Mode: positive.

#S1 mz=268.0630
(104.0089, 2) (122.0194, 12) (139.9854, 6) (141.9822, 4) (158.0963, 5)[C11H12N+] (172.0990, 5) (186.0914, 100)[C12H12NO+ loss of H2O3S] (187.0957, 8) (187.1226, 12) (188.1265, 3) (202.0862, 13)[C12H12NO2+ loss of H2O2S] (203.0576, 1) (203.0899, 1) (207.0108, 1) (237.0766, 3) (238.0710, 2) (250.0531, 43)[C12H12NO3S+ loss of H2O] (251.0606, 34) (252.0645, 3) (253.0399, 17) (254.0442, 1) (268.0639, 26)[precursor]
Interpretation: Likely formula C12H13NO4S ([M+H]+, ion C12H14NO4S+). Likely class: Naphthalenes. Estimated probability 0.78. Retention 1.3 min.
Ranked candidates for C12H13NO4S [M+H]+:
- 5-(dimethylamino)-1-hydroxynaphthalene-2-sulfonic acid, CN(C)c1cccc2c(O)c(S(=O)(=O)O)ccc12, p=0.34
- 6-(dimethylamino)-4-hydroxynaphthalene-2-sulfonic acid, CN(C)c1ccc2cc(S(=O)(=O)O)cc(O)c2c1, p=0.03
- other, p=0.63

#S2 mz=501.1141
(146.0964, 7)[C10H12N+] (158.0963, 3) (160.1120, 16)[C11H14N+] (169.0889, 3) (171.1042, 4) (172.1121, 5)[C12H14N+] (250.0538, 5)[C12H12NO3S+] (251.0607, 5) (260.0374, 3) (294.1289, 3) (295.1352, 5) (347.0610, 7) (348.0671, 6) (360.0689, 8)[C21H14NO3S+] (361.0759, 3) (362.0854, 5) (374.0849, 10)[C22H16NO3S+] (375.0922, 29) (376.0998, 42)[C22H18NO3S+] (377.1068, 17) (391.1114, 23)[C22H19N2O3S+] (392.1141, 3) (405.1265, 30)[C23H21N2O3S+ loss of CH4O3S] (406.1307, 4) (419.1423, 26)[C24H23N2O3S+ loss of H2O3S] (420.1498, 100)[C24H22NO6+ loss of H3NS2] (421.1540, 14) (501.1162, 6)[precursor]
Interpretation: Ion formula probably C24H25N2O6S2+. Estimated probability 0.69. Retention 1.5 min.

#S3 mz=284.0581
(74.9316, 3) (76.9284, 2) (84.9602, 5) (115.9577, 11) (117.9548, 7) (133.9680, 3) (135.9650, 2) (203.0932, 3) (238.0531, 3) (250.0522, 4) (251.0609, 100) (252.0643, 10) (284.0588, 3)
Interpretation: Tentative formulas, best first: C12H14NO5S+ (score 0.43, explains 62%). Retention 1.7 min.

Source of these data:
Source given for the study: environmental samples
Study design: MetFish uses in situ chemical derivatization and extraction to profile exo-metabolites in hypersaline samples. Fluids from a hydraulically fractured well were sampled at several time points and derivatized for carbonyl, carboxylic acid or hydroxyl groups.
Method: carbonyl derivatization
Dataset: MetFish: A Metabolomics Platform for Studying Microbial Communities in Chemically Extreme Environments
